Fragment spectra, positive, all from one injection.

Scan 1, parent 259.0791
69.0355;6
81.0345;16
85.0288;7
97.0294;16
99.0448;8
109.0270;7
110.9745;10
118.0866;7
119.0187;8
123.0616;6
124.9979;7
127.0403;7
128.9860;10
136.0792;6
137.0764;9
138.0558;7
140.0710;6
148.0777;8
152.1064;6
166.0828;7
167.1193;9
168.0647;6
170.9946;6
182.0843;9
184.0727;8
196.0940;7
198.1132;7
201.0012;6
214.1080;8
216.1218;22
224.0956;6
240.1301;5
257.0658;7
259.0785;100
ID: By mass alone: 140.0710 C7H10NO2+, 99.0448 C5H7O2+, 85.0288 C4H5O2+. No confident formula. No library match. Eluted at 0.3 min.

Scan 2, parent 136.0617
92.0257;10
94.0376;8
109.0516;6 C4H5N4+
119.0356;100 C5H3N4+
120.0358;4
122.0825;5
136.0618;45 precursor
ID: The ion is C5H6N5+. Likely class: Imidazopyrimidines. A better scan would help confirm this. Confidence 0.98. Eluted at 0.4 min.

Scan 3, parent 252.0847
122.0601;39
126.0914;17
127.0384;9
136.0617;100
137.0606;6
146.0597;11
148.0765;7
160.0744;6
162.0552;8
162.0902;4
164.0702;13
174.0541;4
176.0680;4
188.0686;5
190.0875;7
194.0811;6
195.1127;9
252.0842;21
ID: By mass alone: 136.0617 C5H6N5+, 126.0914 C7H12NO+, 122.0601 C7H8NO+. Possible markers: 136.0617 (protonated adenine). No confident formula. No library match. Eluted at 0.4 min.

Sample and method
Source given for the study: food metagenome
Mass spectrometer: maXis
Preparation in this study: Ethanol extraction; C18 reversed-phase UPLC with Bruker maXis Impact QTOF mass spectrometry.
Extract: ethanol
Method: C18 RP-UPLC, Bruker maXis Impact QTOF
Material: food
Data set: ONR - Human Diet - QTOF
MassIVE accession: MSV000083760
